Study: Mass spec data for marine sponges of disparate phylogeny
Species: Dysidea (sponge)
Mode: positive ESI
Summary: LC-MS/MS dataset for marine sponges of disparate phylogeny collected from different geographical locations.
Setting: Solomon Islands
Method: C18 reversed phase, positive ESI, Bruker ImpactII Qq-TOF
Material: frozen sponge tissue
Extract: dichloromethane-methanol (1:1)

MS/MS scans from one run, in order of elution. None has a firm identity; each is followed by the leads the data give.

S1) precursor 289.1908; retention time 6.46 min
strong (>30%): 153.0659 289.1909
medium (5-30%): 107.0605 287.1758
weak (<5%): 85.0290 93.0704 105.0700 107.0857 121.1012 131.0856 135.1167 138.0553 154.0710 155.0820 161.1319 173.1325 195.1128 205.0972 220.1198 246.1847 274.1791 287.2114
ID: C17H25N2O2+; most likely C17H24N2O2 as [M+H]+. No structure assigned. Confidence 0.79.
Annotated peaks: m/z 85.0290 C4H5O2+; m/z 93.0704 C7H9+; m/z 105.0700 C8H9+; m/z 107.0605 C6H7N2+; m/z 107.0857 C8H11+; m/z 131.0856 C10H11+; m/z 138.0553 C7H8NO2+; m/z 153.0659 C7H9N2O2+; m/z 155.0820 C7H11N2O2+; m/z 161.1319 C12H17+; m/z 173.1325 C13H17+; m/z 195.1128 C10H15N2O2+ (loss of C7H10); m/z 205.0972 C11H13N2O2+ (loss of C6H12); m/z 246.1847 C16H24NO+ (loss of HNCO); m/z 289.1909 C17H25N2O2+ (precursor)
Candidates for C17H24N2O2 [M+H]+, with the chance of each: CC1(C)C2CCC1(C)C(OC(=O)Cn1ccccc1=N)C2 (0.35); none of these (0.65)

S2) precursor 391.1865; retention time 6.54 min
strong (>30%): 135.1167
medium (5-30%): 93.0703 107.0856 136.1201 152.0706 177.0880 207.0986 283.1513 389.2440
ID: Low-mass fragments fit 152.0706 C8H10NO2+, 107.0856 C8H11+, 93.0703 C7H9+.

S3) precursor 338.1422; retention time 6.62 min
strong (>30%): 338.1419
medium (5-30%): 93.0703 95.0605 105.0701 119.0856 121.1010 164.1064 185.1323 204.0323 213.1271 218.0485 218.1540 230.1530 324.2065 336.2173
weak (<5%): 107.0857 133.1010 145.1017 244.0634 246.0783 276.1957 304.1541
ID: Losses from the precursor: H2S to 304.1541. Low-mass fragments fit 145.1017 C11H13+, 133.1010 C10H13+, 119.0856 C9H11+, 107.0857 C8H11+, 105.0701 C8H9+, 95.0605 C5H7N2+, 93.0703 C7H9+.

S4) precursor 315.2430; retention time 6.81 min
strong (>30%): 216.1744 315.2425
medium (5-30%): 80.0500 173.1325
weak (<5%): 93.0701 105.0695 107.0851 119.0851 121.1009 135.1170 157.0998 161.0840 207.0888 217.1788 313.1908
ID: Ion formula probably C20H31N2O+. Confidence 0.61.
Annotated peaks: m/z 80.0500 C5H6N+; m/z 93.0701 C7H9+; m/z 105.0695 C8H9+; m/z 107.0851 C8H11+; m/z 119.0851 C9H11+; m/z 161.0840 C10H11NO+•; m/z 173.1325 C13H17+; m/z 216.1744 C15H22N+ (loss of C5H9NO); m/z 315.2425 C20H31N2O+ (precursor)

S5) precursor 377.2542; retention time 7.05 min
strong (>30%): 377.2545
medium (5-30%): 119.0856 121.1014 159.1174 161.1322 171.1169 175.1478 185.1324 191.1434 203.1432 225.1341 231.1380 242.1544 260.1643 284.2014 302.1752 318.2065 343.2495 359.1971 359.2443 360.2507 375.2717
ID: Formula candidates: C20H33N4O3+ (87% of fragment height). If right, neutral C20H32N4O3, [M+H]+. Under C20H33N4O3+: main product ions: 359.2443 C20H31N4O2+, 318.2065 C19H28NO3+, 302.1752 C18H24NO3+, 284.2014 C19H26NO+, 260.1643 C16H22NO2+, 242.1544 C16H20NO+, 231.1380 C15H19O2+, 225.1341 C10H17N4O2+, 203.1432 C14H19O+, 191.1434 C13H19O+, 185.1324 C14H17+, 175.1478 C13H19+, 171.1169 C13H15+, 161.1322 C12H17+, 159.1174 C12H15+, 119.0856 C9H11+. Losses from the precursor: H2O to 359.2443.

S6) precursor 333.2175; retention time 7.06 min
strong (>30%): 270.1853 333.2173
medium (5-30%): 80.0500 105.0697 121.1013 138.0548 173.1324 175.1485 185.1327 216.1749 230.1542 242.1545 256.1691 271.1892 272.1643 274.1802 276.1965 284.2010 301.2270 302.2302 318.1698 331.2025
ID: Losses from the precursor: C3H9NO2 to 242.1545. Low-mass fragments fit 173.1324 C13H17+, 138.0548 C7H8NO2+, 105.0697 C8H9+, 80.0500 C5H6N+.

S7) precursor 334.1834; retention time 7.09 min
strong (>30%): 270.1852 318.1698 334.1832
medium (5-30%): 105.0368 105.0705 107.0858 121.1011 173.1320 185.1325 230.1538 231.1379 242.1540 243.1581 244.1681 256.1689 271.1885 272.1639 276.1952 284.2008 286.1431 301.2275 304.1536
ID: Low-mass fragments fit 173.1320 C13H17+, 107.0858 C8H11+.

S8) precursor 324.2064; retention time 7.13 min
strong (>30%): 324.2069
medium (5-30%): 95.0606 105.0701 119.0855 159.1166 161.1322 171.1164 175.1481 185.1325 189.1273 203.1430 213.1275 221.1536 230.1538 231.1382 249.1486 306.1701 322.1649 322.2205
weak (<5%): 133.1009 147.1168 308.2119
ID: Composition C20H26N3O+; not identified further. A better scan would help confirm this. Confidence 0.96.
Annotated peaks: m/z 95.0606 C5H7N2+; m/z 105.0701 C8H9+; m/z 119.0855 C9H11+; m/z 133.1009 C10H13+; m/z 147.1168 C11H15+; m/z 159.1166 C12H15+; m/z 161.1322 C12H17+; m/z 171.1164 C13H15+; m/z 175.1481 C13H19+; m/z 185.1325 C14H17+; m/z 189.1273 C13H17O+; m/z 203.1430 C14H19O+; m/z 213.1275 C15H17O+; m/z 230.1538 C15H20NO+ (loss of C5H6N2); m/z 324.2069 C20H26N3O+ (precursor)

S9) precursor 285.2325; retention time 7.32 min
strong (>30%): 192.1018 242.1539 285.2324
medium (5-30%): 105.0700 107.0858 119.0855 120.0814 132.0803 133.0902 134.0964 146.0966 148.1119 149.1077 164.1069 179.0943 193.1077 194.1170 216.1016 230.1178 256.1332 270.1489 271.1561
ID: Ion formula probably C19H29N2+. A better scan would help confirm this. Much of the strong signal is not assigned to this ion.

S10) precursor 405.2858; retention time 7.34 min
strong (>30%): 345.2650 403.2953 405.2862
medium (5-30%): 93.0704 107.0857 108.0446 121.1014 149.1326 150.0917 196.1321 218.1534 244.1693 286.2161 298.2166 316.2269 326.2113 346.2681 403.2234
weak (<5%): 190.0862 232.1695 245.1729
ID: Losses from the precursor: C2H4O2 to 345.2650. Low-mass fragments fit 150.0917 C9H12NO+, 149.1326 C11H17+, 108.0446 C6H6NO+, 107.0857 C8H11+, 93.0704 C7H9+.

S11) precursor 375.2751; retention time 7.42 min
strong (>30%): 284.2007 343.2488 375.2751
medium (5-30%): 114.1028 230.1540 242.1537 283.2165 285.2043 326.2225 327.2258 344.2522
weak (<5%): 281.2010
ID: C21H35N4O2+; most likely C21H34N4O2 as [M+H]+. No structure assigned. Confidence 0.86.
Annotated peaks: m/z 114.1028 C5H12N3+; m/z 230.1540 C15H20NO+; m/z 242.1537 C16H20NO+; m/z 281.2010 C19H25N2+ (loss of C2H10N2O2); m/z 283.2165 C19H27N2+ (loss of C2H8N2O2); m/z 284.2007 C19H26NO+ (loss of C2H9N3O); m/z 326.2225 C20H28N3O+ (loss of CH7NO); m/z 343.2488 C20H31N4O+ (loss of CH4O); m/z 375.2751 C21H35N4O2+ (precursor)

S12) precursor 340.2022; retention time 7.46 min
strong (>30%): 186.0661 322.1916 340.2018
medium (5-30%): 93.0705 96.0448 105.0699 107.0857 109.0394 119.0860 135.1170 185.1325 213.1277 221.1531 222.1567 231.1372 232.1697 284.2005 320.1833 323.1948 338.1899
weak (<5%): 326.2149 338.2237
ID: Formula candidates: C20H26N3O2+ (76% of fragment height). If right, neutral C20H25N3O2, [M+H]+. Under C20H26N3O2+: main product ions: 322.1916 C20H24N3O+, 284.2005 C19H26NO+, 232.1697 C15H22NO+, 231.1372 C15H19O2+, 221.1531 C14H21O2+, 213.1277 C15H17O+, 186.0661 C10H8N3O+, 185.1325 C14H17+, 119.0860 C9H11+, 109.0394 C5H5N2O+, 107.0857 C8H11+, 105.0699 C8H9+, 96.0448 C5H6NO+, 93.0705 C7H9+. Losses from the precursor: H2O to 322.1916.

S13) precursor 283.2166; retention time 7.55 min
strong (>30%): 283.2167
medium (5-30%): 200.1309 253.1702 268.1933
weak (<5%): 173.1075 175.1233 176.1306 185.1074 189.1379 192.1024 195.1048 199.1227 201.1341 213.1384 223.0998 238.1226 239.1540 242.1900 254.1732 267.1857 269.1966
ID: C19H27N2+; most likely C19H26N2 as [M+H]+. No structure assigned. Confidence 0.85.
Annotated peaks: m/z 173.1075 C11H13N2+; m/z 175.1233 C11H15N2+; m/z 176.1306 C11H16N2+•; m/z 185.1074 C12H13N2+ (loss of C7H14); m/z 189.1379 C12H17N2+ (loss of C7H10); m/z 199.1227 C13H15N2+ (loss of C6H12); m/z 200.1309 C13H16N2+•; m/z 213.1384 C14H17N2+ (loss of C5H10); m/z 239.1540 C16H19N2+ (loss of C3H8); m/z 242.1900 C17H24N+ (loss of C2H3N); m/z 253.1702 C17H21N2+ (loss of C2H6); m/z 267.1857 C18H23N2+ (loss of CH4); m/z 268.1933 C18H24N2+•; m/z 283.2167 C19H27N2+ (precursor)

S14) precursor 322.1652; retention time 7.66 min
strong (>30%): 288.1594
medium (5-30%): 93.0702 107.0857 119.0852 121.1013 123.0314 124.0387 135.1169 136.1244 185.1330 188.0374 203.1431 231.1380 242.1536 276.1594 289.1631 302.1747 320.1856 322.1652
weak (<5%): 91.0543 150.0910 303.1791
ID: Formula candidates: C17H24NO5+ (77% of fragment height). If right, neutral C17H23NO5, [M+H]+. Under C17H24NO5+: main product ions: 276.1594 C16H22NO3+, 242.1536 C16H20NO+, 231.1380 C15H19O2+, 203.1431 C14H19O+, 185.1330 C14H17+, 150.0910 C9H12NO+, 124.0387 C6H6NO2+, 119.0852 C9H11+, 107.0857 C8H11+, 93.0702 C7H9+, 91.0543 C7H7+.

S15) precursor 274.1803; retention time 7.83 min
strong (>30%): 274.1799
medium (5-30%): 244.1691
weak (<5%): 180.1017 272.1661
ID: Ion formula probably C17H24NO2+. A better scan would help confirm this. Confidence 0.80.
Annotated peaks: m/z 180.1017 C10H14NO2+ (loss of C7H10); m/z 244.1691 C16H22NO+ (loss of CH2O); m/z 274.1799 C17H24NO2+ (precursor)
Candidates for C17H23NO2 [M+H]+, with the chance of each: CC1CCC2C(C1)Nc1c(C(=O)O)cccc1C2(C)C (0.28); CC12CCCC3(CNC1=O)C1CCC(=O)C=C1CCC23 (0.05); none of these (0.67)

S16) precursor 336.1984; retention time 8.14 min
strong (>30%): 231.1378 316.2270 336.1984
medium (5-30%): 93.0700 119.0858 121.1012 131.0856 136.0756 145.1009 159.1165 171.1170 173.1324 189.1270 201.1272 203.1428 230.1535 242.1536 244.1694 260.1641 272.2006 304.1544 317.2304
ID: Low-mass fragments fit 173.1324 C13H17+, 171.1170 C13H15+, 159.1165 C12H15+, 145.1009 C11H13+, 136.0756 C8H10NO+, 131.0856 C10H11+, 119.0858 C9H11+, 93.0700 C7H9+. Commonly read as 136.0756 (tyrosine immonium), though other structures fit.

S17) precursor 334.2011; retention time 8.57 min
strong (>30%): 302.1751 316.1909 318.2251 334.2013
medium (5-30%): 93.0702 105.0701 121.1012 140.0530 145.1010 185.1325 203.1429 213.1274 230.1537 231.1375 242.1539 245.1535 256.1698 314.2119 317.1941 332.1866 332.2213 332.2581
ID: C19H28NO4+; most likely C19H27NO4 as [M+H]+. No structure assigned. Confidence 0.77.
Annotated peaks: m/z 93.0702 C7H9+; m/z 105.0701 C8H9+; m/z 145.1010 C11H13+; m/z 185.1325 C14H17+; m/z 203.1429 C14H19O+; m/z 213.1274 C15H17O+; m/z 230.1537 C15H20NO+; m/z 231.1375 C15H19O2+; m/z 242.1539 C16H20NO+ (loss of C3H8O3); m/z 245.1535 C16H21O2+ (loss of C3H7NO2); m/z 256.1698 C17H22NO+ (loss of C2H6O3); m/z 302.1751 C18H24NO3+ (loss of CH4O); m/z 316.1909 C19H26NO3+ (loss of H2O); m/z 334.2013 C19H28NO4+ (precursor)

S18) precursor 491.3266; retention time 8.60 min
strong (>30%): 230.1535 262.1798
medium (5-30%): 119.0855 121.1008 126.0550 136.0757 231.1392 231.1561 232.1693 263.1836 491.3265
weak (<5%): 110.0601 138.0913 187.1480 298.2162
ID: Ion formula probably C31H43N2O3+. Confidence 0.58.
Annotated peaks: m/z 110.0601 C6H8NO+; m/z 119.0855 C9H11+; m/z 126.0550 C6H8NO2+; m/z 136.0757 C8H10NO+; m/z 138.0913 C8H12NO+; m/z 187.1480 C14H19+; m/z 230.1535 C15H20NO+; m/z 232.1693 C15H22NO+; m/z 262.1798 C16H24NO2+; m/z 298.2162 C20H28NO+; m/z 491.3265 C31H43N2O3+ (precursor)

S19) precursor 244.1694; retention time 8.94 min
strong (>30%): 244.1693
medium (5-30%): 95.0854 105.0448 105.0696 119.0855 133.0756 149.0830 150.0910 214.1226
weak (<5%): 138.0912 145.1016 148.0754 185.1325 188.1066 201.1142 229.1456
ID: C16H22NO+; most likely C16H21NO as [M+H]+. No structure assigned. Confidence 0.71.
Annotated peaks: m/z 95.0854 C7H11+; m/z 105.0696 C8H9+; m/z 119.0855 C9H11+; m/z 138.0912 C8H12NO+; m/z 145.1016 C11H13+ (loss of C5H9NO); m/z 148.0754 C9H10NO+ (loss of C7H12); m/z 149.0830 C9H11NO+•; m/z 150.0910 C9H12NO+ (loss of C7H10); m/z 185.1325 C14H17+ (loss of C2H5NO); m/z 188.1066 C12H14NO+ (loss of C4H8); m/z 201.1142 C13H15NO+•; m/z 214.1226 C14H16NO+ (loss of C2H6); m/z 229.1456 C15H19NO+•; m/z 244.1693 C16H22NO+ (precursor)

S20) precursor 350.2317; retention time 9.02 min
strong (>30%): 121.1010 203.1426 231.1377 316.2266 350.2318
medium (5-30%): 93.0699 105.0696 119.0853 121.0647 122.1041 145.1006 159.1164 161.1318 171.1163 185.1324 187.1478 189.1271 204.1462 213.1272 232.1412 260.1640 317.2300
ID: Composition C20H32NO4+; not identified further. Confidence 0.99.
Annotated peaks: m/z 93.0699 C7H9+; m/z 105.0696 C8H9+; m/z 119.0853 C9H11+; m/z 121.0647 C8H9O+; m/z 145.1006 C11H13+; m/z 159.1164 C12H15+; m/z 161.1318 C12H17+; m/z 171.1163 C13H15+; m/z 185.1324 C14H17+; m/z 187.1478 C14H19+; m/z 189.1271 C13H17O+; m/z 203.1426 C14H19O+; m/z 231.1377 C15H19O2+; m/z 260.1640 C16H22NO2+ (loss of C4H10O2); m/z 350.2318 C20H32NO4+ (precursor)

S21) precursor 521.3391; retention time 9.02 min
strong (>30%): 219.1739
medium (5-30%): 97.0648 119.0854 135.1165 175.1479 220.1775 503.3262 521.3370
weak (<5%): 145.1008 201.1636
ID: Low-mass fragments fit 119.0854 C9H11+, 97.0648 C6H9O+.

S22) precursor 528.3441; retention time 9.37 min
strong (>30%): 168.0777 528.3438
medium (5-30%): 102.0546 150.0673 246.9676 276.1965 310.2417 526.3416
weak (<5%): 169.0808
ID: Ion formula probably C28H51NO6P+. Another ion of the same compound would help confirm this. Confidence 0.54.
Annotated peaks: m/z 102.0546 C4H8NO2+; m/z 168.0777 C5H15NO3P+; m/z 276.1965 C17H26NO2+
